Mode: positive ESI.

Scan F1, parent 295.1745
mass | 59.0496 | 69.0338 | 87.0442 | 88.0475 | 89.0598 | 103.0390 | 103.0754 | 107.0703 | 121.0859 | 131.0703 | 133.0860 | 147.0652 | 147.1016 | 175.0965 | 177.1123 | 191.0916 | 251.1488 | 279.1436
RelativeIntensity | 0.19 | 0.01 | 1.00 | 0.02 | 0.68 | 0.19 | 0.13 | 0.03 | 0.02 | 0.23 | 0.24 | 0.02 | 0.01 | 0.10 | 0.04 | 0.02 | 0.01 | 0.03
Fragment formulas: 131.0703 C6H11O3+, 103.0390 C4H7O3+, 89.0598 C4H9O2+, 87.0442 C4H7O2+. Ion C13H27O7+, likely [M+H]+ of C13H26O7; structure open. Observed at 2.3 min.
Chance of each structure for C13H26O7 [M+H]+: COCCOCCOCCOCCOCCC(=O)OC, p=0.18; not listed, p=0.82

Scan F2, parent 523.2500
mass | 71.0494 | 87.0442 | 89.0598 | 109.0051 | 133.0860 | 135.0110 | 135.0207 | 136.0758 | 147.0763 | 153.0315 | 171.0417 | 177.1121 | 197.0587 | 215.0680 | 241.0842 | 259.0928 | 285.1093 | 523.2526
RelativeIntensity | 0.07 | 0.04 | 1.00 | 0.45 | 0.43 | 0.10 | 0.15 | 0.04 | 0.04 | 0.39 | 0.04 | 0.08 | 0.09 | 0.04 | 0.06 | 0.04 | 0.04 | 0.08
Ion C20H44O13P+, likely [M+H]+ of C20H43O13P; structure open. Observed at 2.3 min.
Chance of each structure for C20H43O13P [M+H]+: O=P(O)(O)CCOCCOCCOCCOCCOCCOCCOCCOCCOCCO (in silico), p=0.22; not listed, p=0.78

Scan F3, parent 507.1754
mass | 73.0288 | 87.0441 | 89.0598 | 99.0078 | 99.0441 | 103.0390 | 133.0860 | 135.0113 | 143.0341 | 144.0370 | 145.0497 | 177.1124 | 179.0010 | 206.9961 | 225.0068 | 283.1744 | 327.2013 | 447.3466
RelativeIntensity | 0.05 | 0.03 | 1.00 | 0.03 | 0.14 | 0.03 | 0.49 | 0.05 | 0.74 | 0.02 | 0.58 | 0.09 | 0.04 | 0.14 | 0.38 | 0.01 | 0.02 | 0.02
Assigned ions: 143.0341 C6H7O4+, 89.0598 C4H9O2+. Ion formula probably C18H35O14S+. Observed at 2.2 min.

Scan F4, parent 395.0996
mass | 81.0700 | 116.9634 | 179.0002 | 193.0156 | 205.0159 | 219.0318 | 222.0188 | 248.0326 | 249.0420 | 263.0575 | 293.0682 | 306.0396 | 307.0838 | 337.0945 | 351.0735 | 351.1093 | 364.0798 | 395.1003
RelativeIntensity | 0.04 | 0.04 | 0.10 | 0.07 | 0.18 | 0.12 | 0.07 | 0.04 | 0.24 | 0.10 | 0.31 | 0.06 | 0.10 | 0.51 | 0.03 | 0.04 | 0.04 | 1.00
Precursor loses C5H8O4 to 263.0575, C6H10O4 to 249.0420. Low-mass fragments fit 81.0700 C6H9+. No confident formula. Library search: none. Observed at 2.3 min.

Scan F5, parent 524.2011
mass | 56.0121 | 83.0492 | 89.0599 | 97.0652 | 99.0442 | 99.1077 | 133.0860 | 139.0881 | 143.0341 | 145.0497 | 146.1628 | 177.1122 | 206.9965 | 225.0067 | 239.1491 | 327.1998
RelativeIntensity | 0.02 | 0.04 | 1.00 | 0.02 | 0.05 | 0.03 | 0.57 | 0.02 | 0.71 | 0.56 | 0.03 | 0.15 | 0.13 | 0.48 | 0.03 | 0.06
Assigned ions: 145.0497 C6H9O4+, 143.0341 C6H7O4+, 89.0599 C4H9O2+. Ion formula probably C18H38NO14S+. Observed at 2.2 min.
Chance of each structure for C18H34O14S [M+NH4]+: O=C(O)CC(C(=O)OCCOCCOCCOCCOCCOCCOCCO)S(=O)(=O)O (in silico), p=0.09; O=C(CC(C(=O)O)S(=O)(=O)O)OCCOCCOCCOCCOCCOCCOCCO (in silico), p=0.03; not listed, p=0.88

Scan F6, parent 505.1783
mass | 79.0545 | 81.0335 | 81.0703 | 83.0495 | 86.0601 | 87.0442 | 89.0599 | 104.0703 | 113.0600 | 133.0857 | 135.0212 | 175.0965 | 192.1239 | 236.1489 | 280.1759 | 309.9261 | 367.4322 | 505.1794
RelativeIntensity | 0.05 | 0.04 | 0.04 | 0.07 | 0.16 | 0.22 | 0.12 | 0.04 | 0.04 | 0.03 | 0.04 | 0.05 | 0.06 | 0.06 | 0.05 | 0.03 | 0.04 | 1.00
Low-mass fragments fit 89.0599 C4H9O2+, 87.0442 C4H7O2+, 86.0601 C4H8NO+, 83.0495 C5H7O+, 79.0545 C6H7+. No confident formula. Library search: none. Observed at 2.3 min.

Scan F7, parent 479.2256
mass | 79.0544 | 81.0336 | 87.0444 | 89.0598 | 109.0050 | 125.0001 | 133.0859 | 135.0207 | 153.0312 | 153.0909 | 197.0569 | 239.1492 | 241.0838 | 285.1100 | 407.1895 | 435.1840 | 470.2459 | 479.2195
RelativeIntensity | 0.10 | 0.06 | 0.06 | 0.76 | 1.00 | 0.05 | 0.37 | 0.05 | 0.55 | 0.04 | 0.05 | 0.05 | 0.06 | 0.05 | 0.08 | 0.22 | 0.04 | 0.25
Peaks explained: 109.0050 C2H6O3P+, 89.0598 C4H9O2+. Ion C18H40O12P+, likely [M+H]+ of C18H39O12P; structure open. Observed at 2.3 min.
Chance of each structure for C18H39O12P [M+H]+: O=P(O)(O)CCOCCOCCOCCOCCOCCOCCOCCOCCO (in silico), p=0.16; tris[2-[2-(2-hydroxyethoxy)ethoxy]ethyl] phosphite, OCCOCCOCCOP(OCCOCCOCCO)OCCOCCOCCO, p=0.10; not listed, p=0.74

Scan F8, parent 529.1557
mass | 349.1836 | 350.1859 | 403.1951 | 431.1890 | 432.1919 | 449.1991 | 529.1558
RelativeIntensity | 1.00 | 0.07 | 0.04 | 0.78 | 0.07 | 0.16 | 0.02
Precursor loses SO3 to 449.1991. Ion formula probably C18H34NaO14S+. This ion alone may not settle the call. Observed at 2.2 min.

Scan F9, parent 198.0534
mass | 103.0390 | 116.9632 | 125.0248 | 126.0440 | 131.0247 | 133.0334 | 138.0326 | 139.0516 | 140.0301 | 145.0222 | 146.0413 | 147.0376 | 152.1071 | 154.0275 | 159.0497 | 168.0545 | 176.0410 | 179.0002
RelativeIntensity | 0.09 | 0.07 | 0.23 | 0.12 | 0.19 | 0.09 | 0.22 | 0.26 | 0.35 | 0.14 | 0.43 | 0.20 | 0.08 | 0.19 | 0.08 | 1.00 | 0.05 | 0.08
Precursor loses C2H4O2 to 138.0326. Low-mass fragments fit 103.0390 C4H7O3+. No confident formula. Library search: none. Observed at 2.3 min.

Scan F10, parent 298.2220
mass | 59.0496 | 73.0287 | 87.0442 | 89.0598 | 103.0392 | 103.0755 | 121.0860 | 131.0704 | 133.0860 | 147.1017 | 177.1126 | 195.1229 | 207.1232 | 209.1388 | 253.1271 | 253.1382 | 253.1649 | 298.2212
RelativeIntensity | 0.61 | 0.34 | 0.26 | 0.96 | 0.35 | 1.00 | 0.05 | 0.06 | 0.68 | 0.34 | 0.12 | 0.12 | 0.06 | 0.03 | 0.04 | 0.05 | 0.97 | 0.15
Precursor loses C2H7N to 253.1649. Assigned ions: 253.1649 C11H25O6+, 103.0755 C5H11O2+, 89.0598 C4H9O2+, 59.0496 C3H7O+. Ion formula probably C13H32NO6+. Observed at 2.1 min.
Chance of each structure for C13H28O6 [M+NH4]+: 1,1-diethoxy-2-[2-[2-(2-methoxyethoxy)ethoxy]ethoxy]ethane, CCOC(COCCOCCOCCOC)OCC, p=0.12; not listed, p=0.88

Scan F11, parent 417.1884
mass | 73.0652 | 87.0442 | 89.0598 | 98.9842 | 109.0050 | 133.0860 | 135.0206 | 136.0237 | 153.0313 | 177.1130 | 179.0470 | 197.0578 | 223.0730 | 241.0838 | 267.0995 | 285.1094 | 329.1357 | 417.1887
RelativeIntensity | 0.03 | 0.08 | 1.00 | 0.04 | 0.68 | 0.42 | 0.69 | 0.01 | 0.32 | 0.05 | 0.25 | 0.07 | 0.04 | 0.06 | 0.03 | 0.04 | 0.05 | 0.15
Low-mass fragments fit 89.0598 C4H9O2+, 87.0442 C4H7O2+. Tentative formulas, best first: C21H30NaO7+ (95% of fragment height). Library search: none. Observed at 2.1 min.

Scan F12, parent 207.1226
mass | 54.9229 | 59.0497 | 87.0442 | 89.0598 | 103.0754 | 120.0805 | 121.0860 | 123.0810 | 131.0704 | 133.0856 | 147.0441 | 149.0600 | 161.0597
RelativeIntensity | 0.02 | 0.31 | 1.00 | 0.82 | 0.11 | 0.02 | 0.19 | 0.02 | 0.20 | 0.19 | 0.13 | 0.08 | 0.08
Fragment formulas: 89.0598 C4H9O2+, 87.0442 C4H7O2+. Tentatively methyl 3-[2-(2-methoxyethoxy)ethoxy]propanoate, COCCOCCOCCC(=O)OC or a related isomer (C9H18O5, [M+H]+). Observed at 2.1 min.
Chance of each structure for C9H18O5 [M+H]+: methyl 3-[2-(2-methoxyethoxy)ethoxy]propanoate, COCCOCCOCCC(=O)OC, p=0.37; not listed, p=0.63

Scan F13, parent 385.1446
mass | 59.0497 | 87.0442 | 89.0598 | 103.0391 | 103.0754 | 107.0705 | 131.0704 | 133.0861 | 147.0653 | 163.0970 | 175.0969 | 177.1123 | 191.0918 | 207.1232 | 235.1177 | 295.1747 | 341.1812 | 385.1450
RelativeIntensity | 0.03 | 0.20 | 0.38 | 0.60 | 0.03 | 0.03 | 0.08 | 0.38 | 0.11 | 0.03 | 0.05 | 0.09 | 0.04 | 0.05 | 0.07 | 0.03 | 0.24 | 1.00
Likely magnesium adduct ion: MgC15H25N2O8+. Observed at 2.3 min.

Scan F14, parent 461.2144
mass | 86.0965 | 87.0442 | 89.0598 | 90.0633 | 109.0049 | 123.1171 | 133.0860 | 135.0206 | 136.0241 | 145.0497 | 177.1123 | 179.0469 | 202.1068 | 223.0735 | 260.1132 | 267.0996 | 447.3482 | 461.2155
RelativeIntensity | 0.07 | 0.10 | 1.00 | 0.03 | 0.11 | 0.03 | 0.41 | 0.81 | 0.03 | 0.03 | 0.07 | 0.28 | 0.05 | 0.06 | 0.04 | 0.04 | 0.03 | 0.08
Ion formula probably C18H38O11P+. This ion alone may not settle the call. Observed at 2.3 min.

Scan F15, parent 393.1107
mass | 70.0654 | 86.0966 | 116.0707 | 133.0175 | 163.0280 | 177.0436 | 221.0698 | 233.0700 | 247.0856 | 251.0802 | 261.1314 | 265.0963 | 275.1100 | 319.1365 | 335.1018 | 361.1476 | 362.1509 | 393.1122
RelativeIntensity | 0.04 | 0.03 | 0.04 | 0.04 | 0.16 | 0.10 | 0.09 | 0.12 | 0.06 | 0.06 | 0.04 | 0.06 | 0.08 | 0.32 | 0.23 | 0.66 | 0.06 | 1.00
Low-mass fragments fit 116.0707 C5H10NO2+, 70.0654 C4H8N+. No confident formula. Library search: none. Observed at 2.3 min.

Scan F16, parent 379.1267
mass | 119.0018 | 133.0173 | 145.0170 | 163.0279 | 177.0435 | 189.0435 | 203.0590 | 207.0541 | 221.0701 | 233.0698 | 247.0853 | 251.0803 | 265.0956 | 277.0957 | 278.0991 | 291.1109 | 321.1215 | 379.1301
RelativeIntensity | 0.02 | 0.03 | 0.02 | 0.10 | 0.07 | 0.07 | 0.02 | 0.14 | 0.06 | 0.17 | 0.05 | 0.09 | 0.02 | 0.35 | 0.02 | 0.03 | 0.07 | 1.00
Reads as metal adduct ion. Observed at 2.3 min.

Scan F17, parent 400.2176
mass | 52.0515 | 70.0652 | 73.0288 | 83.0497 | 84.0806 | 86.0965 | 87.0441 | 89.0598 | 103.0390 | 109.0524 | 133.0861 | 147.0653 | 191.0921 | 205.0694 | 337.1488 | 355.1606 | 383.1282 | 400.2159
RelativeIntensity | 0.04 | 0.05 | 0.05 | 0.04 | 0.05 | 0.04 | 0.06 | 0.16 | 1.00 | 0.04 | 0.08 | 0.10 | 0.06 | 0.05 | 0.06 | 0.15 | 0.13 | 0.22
Precursor loses C2H7N to 355.1606. Peaks explained: 355.1606 C14H27O10+, 147.0653 C6H11O4+, 103.0390 C4H7O3+, 89.0598 C4H9O2+. Ion C16H34NO10+, likely [M+NH4]+ of C16H30O10; structure open. Observed at 2.2 min.
Chance of each structure for C16H30O10 [M+NH4]+: COC(=O)CCOCCOCCOCCOCCOCCOCC(=O)O, p=0.18; CC(=O)OCCOCCOCCOCCOCCOCCOCC(=O)O, p=0.04; CCOC(=O)COCCOCCOCCOCCOCCOCC(=O)O (in silico), p=0.03; not listed, p=0.75

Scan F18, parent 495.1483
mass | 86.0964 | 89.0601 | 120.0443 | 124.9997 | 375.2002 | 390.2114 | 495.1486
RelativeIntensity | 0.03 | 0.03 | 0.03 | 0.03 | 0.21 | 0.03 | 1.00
Low-mass fragments fit 89.0601 C4H9O2+, 86.0964 C5H12N+. No confident formula. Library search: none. Observed at 2.2 min.

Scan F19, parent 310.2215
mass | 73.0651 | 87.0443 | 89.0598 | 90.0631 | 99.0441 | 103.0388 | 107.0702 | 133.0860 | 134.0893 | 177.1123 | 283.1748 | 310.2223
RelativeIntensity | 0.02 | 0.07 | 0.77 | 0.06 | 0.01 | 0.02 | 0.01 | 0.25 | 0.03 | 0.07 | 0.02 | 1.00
Low-mass fragments fit 89.0598 C4H9O2+, 87.0443 C4H7O2+. Tentative formulas, best first: C14H32NO6+ (81% of fragment height). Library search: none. Observed at 2.3 min.

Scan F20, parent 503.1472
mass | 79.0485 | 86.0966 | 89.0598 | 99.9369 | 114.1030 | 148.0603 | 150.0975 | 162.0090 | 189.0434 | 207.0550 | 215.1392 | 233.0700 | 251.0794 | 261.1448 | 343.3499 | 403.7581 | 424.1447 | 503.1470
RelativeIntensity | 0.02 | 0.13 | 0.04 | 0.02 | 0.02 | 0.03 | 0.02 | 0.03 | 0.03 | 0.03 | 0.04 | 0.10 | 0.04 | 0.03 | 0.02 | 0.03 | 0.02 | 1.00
Low-mass fragments fit 114.1030 C5H12N3+, 89.0598 C4H9O2+, 86.0966 C5H12N+. No confident formula. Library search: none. Observed at 2.2 min.

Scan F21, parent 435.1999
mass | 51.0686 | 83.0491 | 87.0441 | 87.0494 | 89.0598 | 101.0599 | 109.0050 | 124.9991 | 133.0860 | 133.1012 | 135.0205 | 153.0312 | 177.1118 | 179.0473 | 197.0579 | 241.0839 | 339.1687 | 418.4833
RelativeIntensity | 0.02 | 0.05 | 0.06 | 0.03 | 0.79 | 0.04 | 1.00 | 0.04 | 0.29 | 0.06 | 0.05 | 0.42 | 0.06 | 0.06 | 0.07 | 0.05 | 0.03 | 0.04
Low-mass fragments fit 89.0598 C4H9O2+, 87.0441 C4H7O2+, 83.0491 C5H7O+. No confident formula. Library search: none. Observed at 2.1 min.

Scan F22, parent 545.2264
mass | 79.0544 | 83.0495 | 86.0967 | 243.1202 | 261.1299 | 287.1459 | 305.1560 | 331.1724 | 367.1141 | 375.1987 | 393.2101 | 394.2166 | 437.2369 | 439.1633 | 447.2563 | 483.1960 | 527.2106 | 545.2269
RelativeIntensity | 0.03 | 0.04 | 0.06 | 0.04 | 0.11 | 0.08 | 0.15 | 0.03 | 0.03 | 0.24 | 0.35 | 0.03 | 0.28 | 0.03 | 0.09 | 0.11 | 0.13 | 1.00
Low-mass fragments fit 86.0967 C5H12N+, 83.0495 C5H7O+, 79.0544 C6H7+. No confident formula. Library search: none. Observed at 2.3 min.

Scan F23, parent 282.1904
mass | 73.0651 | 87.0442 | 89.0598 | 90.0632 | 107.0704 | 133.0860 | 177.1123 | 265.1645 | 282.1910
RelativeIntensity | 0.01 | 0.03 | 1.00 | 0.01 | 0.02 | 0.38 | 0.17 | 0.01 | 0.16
[M+NH4]+ of C12H24O6, probably 18-Crown-6, C1COCCOCCOCCOCCOCCO1. Observed at 2.3 min.
Chance of each structure for C12H24O6 [M+NH4]+: 18-Crown-6, C1COCCOCCOCCOCCOCCO1, p=0.79; not listed, p=0.21

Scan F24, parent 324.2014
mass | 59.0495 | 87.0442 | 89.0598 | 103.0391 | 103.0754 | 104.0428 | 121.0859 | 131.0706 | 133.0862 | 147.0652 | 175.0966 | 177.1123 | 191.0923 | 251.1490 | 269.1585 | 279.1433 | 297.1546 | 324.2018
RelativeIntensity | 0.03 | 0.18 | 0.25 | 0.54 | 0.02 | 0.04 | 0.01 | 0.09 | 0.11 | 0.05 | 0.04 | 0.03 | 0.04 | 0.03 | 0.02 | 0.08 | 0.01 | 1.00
Precursor loses C2H7N to 279.1433. Ion formula probably C14H30NO7+. This ion alone may not settle the call. Observed at 2.3 min.

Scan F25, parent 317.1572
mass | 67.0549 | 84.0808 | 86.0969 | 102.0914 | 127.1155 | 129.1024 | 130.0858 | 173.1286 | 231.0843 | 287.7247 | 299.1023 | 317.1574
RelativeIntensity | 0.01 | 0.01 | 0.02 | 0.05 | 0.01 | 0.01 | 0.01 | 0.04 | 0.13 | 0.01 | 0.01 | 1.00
Low-mass fragments fit 173.1286 C8H17N2O2+, 129.1024 C6H13N2O+, 102.0914 C5H12NO+, 86.0969 C5H12N+, 84.0808 C5H10N+. No confident formula. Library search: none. Observed at 2.2 min.

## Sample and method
Source: Homo sapiens
Instrument: Q Exactive
Study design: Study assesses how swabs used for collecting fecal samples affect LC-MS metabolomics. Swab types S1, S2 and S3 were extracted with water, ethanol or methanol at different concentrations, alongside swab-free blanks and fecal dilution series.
Method: C18 RP-UHPLC Q Exactive positive
Swab type: S1
Extract: 100% water
Material: feces
Title: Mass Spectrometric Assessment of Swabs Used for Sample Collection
